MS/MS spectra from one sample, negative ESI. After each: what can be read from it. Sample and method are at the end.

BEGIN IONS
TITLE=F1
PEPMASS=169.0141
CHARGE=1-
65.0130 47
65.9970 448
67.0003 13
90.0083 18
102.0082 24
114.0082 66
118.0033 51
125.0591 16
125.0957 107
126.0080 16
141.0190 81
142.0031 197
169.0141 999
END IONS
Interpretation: Probably not a sample metabolite as such: magnesium adduct ion, MgC7H3N3O-. It comes off at 1632 s. Energy setting: 35.

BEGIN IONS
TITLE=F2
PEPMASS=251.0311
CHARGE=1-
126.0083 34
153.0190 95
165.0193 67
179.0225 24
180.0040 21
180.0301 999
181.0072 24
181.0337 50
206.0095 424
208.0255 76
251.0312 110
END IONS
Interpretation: Mass differences fit CH3NO to 206.0095. Tentative formulas, best first: C10H7N2O6- 0.81. If C10H7N2O6-: fragment formulas: 208.0255 C9H6NO5-, 180.0301 C8H6NO4-, 165.0193 C8H5O4-, 153.0190 C7H5O4-. It comes off at 1628 s. Energy setting: 35.

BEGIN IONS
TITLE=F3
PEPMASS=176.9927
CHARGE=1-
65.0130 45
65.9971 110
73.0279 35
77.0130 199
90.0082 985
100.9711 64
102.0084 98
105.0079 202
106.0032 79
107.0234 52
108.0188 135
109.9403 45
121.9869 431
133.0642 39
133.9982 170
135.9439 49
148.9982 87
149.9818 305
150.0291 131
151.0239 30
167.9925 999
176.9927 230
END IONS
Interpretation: Mass differences fit HCN to 149.9818. It comes off at 1640 s. Energy setting: 35.

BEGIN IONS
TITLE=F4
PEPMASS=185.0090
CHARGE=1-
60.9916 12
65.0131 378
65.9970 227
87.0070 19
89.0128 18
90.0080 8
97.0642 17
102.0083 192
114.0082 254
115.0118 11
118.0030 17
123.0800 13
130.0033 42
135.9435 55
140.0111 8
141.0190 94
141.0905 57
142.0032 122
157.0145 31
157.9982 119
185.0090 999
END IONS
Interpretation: Mass differences fit HCN to 157.9982, HNCO to 142.0032, CO2 to 141.0190. It comes off at 1636 s. Energy setting: 35.

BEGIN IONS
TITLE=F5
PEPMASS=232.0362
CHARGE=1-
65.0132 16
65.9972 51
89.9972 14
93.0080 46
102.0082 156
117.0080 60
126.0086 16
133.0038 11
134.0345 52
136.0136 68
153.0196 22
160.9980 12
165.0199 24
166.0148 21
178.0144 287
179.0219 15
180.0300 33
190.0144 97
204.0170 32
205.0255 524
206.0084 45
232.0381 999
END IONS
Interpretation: Mass differences fit HCN to 205.0255. Tentative formulas, best first: C10H6N3O4- 0.78. Top candidate: [M-H]- of C10H7N3O4. If C10H6N3O4-: assigned ions: 205.0255 C9H5N2O4-, 165.0199 C8H5O4-, 134.0345 C6H4N3O-, 93.0080 C4HN2O-, 65.9972 C3NO-. It comes off at 1630 s. Energy setting: 35.

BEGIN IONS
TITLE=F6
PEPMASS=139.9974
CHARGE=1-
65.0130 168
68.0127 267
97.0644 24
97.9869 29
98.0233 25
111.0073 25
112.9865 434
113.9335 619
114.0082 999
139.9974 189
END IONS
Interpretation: Probably not a sample metabolite as such: magnesium adduct ion, MgC5H3NONa-. It comes off at 1642 s. Energy setting: 35.

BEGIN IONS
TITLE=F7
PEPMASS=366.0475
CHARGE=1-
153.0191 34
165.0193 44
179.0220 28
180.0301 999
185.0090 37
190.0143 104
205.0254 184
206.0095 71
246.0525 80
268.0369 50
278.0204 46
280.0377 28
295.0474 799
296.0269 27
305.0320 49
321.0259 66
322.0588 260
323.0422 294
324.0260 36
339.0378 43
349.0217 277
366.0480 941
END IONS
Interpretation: Mass differences fit NH3 to 349.0217, HNCO to 323.0422, CO2 to 322.0588, C6H8O6 to 190.0143. Tentative formulas, best first: C15H13ClN3O6- 0.18. It comes off at 1634 s. Energy setting: 35.

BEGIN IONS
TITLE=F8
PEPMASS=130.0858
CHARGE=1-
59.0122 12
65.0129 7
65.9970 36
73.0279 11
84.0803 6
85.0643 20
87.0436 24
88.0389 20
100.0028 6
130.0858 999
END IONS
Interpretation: Mass differences fit C3H6 to 88.0389, CH3NO to 85.0643, CH2O2 to 84.0803. Tentative formulas, best first: C6H12NO2- 0.77. If C6H12NO2-: peaks explained: 88.0389 C3H6NO2-, 87.0436 C4H7O2-, 85.0643 C5H9O-, 84.0803 C5H10N-, 73.0279 C3H5O2-, 59.0122 C2H3O2-. It comes off at 1644 s. Energy setting: 35.

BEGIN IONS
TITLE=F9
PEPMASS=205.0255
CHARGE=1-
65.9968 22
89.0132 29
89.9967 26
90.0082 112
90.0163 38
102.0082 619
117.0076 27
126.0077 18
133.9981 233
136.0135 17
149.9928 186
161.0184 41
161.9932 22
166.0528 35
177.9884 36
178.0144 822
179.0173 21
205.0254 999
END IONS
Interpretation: The ion at 102.0082 would be the monomer if this is a proton-bound dimer. Mass differences fit HCN to 178.0144. Tentative formulas, best first: C9H5N2O4- 0.75. Top candidate: [M-H]- of C9H6N2O4. It comes off at 1638 s. Energy setting: 35.

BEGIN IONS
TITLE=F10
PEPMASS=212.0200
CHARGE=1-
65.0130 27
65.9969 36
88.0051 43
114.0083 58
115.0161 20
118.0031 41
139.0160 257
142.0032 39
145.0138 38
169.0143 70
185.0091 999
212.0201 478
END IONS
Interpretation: Mass differences fit HCN to 185.0091. Tentative formulas, best first: C8H6NO6- 0.96. Top candidate: [M-H]- of C8H7NO6. If C8H6NO6-: peaks explained: 185.0091 C7H5O6-, 169.0143 C7H5O5-, 88.0051 C2H2NO3-. It comes off at 1620 s. Energy setting: 35.

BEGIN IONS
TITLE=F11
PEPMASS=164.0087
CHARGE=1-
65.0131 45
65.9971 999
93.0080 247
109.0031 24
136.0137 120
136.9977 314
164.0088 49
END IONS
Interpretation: Probably not a sample metabolite as such: magnesium adduct ion, MgC5H4N2O3-. It comes off at 1632 s. Energy setting: 35.

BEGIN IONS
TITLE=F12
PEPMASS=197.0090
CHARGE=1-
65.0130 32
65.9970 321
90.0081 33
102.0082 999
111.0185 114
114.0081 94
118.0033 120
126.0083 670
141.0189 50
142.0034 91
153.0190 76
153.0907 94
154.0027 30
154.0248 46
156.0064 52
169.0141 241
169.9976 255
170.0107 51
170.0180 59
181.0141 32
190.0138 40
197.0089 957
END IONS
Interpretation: Mass differences fit HCN to 169.9976, CO to 169.0141. Small ions: 111.0185 C4H3N2O2-. It comes off at 1654 s. Energy setting: 35.

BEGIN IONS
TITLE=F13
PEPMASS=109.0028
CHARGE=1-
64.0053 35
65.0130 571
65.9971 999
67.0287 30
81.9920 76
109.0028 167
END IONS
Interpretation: Mass differences fit HNCO to 65.9971, CO2 to 65.0130. It comes off at 1646 s. Energy setting: 35.

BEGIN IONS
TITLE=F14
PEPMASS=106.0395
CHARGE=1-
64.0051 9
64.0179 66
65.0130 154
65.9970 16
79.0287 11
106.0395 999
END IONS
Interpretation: Tentative formulas, best first: C5H4N3- 0.50. The spectrum may be mixed. It comes off at 1652 s. Energy setting: 35.

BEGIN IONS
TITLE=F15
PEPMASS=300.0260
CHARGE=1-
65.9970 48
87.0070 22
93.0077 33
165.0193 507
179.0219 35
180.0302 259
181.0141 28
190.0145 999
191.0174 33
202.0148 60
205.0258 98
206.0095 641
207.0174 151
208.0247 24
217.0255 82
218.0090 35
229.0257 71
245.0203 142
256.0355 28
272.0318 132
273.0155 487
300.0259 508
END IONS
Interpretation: Mass differences fit HCN to 273.0155, CO to 272.0318. It comes off at 1628 s. Energy setting: 35.

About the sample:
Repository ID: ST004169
